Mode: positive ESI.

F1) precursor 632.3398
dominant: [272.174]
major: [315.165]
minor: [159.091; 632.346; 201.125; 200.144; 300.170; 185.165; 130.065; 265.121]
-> Best ion formula, uncertain: C30H46N7O8+. This scan alone may not settle the call. Confidence 0.69. Eluted at 3.8 min.
Peaks: 315.165 = C13H23N4O5+ | 300.170 = C17H22N3O2+ | 272.174 = C16H22N3O+ | 265.121 = C18H17O2+ | 201.125 = C12H15N3+• | 200.144 = C14H18N+ | 185.165 = C10H21N2O+ | 159.091 = C10H11N2+ | 130.065 = C9H8N+

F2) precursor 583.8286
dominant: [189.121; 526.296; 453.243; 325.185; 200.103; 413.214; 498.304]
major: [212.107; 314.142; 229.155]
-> No annotation. Eluted at 3.8 min.

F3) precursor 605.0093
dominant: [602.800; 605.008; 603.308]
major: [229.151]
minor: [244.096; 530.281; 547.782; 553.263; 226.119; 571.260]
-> No confident match or formula. Eluted at 3.8 min.

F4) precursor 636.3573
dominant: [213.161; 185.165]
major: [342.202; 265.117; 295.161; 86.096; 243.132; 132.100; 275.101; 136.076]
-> Ion C31H50N5O9+, likely [M+H]+ of C31H49N5O9; structure open. Confidence 0.96. Eluted at 3.8 min.
Peaks: 342.202 = C16H28N3O5+ | 295.161 = C10H23N4O6+ | 265.117 = C13H17N2O4+ | 243.132 = C11H19N2O4+ | 185.165 = C10H21N2O+ | 136.076 = C8H10NO+ | 86.096 = C5H12N+

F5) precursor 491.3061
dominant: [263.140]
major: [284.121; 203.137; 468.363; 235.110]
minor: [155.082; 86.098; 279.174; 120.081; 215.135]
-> Small ions: 120.081 C8H10N+. Possible markers: 120.081 (phenylalanine immonium). Eluted at 3.8 min.

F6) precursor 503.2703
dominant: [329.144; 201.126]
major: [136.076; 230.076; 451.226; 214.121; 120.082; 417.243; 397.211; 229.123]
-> Small ions: 136.076 C8H10NO+. Possible markers: 136.076 (tyrosine immonium). Eluted at 3.8 min.

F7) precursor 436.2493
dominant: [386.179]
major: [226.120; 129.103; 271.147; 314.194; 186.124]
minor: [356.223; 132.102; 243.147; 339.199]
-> Small ions: 132.102 C6H14NO2+. Eluted at 3.9 min.

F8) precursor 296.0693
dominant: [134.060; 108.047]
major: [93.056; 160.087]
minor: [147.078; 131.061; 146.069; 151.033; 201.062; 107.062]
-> [M+H]+ of C12H13N3O4S; best candidate, uncertain: Acetyl-sulfamethoxazole, CC(=O)Nc1ccc(S(=O)(=O)Nc2cc(C)on2)cc1. Eluted at 4.0 min.

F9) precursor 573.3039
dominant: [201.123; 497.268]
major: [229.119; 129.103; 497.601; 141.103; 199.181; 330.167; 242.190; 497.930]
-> Small ions: 141.103 C7H13N2O+. Eluted at 4.0 min.

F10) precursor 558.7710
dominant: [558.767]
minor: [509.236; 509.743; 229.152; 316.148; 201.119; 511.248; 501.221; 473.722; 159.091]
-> Small ions: 159.091 C10H11N2+. Possible markers: 159.091 (tryptophan immonium). Eluted at 4.0 min.

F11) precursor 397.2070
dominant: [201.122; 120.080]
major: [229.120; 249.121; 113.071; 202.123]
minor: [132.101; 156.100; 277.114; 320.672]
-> Best ion formula, uncertain: C18H29N4O6+. This scan alone may not settle the call. Confidence 0.85. Eluted at 4.0 min.
Peaks: 277.114 = C9H17N4O6+ (loss of C9H12) | 229.120 = C13H15N3O+• | 132.101 = C6H14NO2+ | 120.080 = C8H10N+ | 113.071 = C5H9N2O+

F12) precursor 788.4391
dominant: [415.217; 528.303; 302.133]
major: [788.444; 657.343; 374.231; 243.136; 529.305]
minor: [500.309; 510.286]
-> Ion C35H62N7O13+, likely [M+H]+ of C35H61N7O13; structure open. Confidence 0.89. Eluted at 4.0 min.
Peaks: 788.444 = C35H62N7O13+ (precursor) | 510.286 = C19H40N7O9+ | 374.231 = C22H32NO4+ | 302.133 = C12H20N3O6+

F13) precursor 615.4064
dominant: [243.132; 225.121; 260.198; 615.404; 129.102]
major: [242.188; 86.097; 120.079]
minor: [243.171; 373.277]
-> Ion C29H55N6O8+, likely [M+H]+ of C29H54N6O8; structure open. Confidence 0.90. Eluted at 4.0 min.
Peaks: 615.404 = C29H55N6O8+ (precursor) | 243.171 = C15H21N3+• | 243.132 = C11H19N2O4+ | 225.121 = C9H15N5O2+• | 129.102 = C6H13N2O+ | 86.097 = C5H12N+

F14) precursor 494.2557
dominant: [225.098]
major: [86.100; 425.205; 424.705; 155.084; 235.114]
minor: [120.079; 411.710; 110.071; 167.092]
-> Small ions: 167.092 C7H11N4O+, 155.084 C12H11+. Eluted at 4.1 min.

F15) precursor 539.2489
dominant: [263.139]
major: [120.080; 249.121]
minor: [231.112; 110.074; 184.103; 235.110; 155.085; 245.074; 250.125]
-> Best ion formula, uncertain: C28H35N4O7+. Confidence 0.83. Eluted at 4.1 min.
Ranked candidates for C28H34N4O7 [M+H]+: NC(Cc1ccccc1)C(=O)NC(CCC(=O)O)C(=O)N1CCCC1C(=O)NC(Cc1ccccc1)C(=O)O (in silico), p=0.05 | NC(CCC(=O)O)C(=O)NC(Cc1ccccc1)C(=O)N1CCCC1C(=O)NC(Cc1ccccc1)C(=O)O (in silico), p=0.05 | NC(CCC(=O)NC(Cc1ccccc1)C(=O)N1CCCC1C(=O)NC(Cc1ccccc1)C(=O)O)C(=O)O (in silico), p=0.05 | something else, p=0.85
Peaks: 263.139 = C14H19N2O3+ | 231.112 = C13H15N2O2+ | 155.085 = C12H11+ | 120.080 = C8H10N+

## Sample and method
Organism: Homo sapiens
Mass spectrometer: maXis
Preparation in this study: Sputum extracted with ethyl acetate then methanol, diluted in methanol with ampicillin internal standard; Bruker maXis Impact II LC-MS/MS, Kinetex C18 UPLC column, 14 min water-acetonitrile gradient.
Sample: method: Bruker maXis Impact II, C18 reversed-phase LC-MS/MS; extract: ethyl acetate and methanol; clinical group: cystic fibrosis; material: sputum
Title: Longitudinal CF Sputum Samples
Keywords: Cystic Fibrosis
Repository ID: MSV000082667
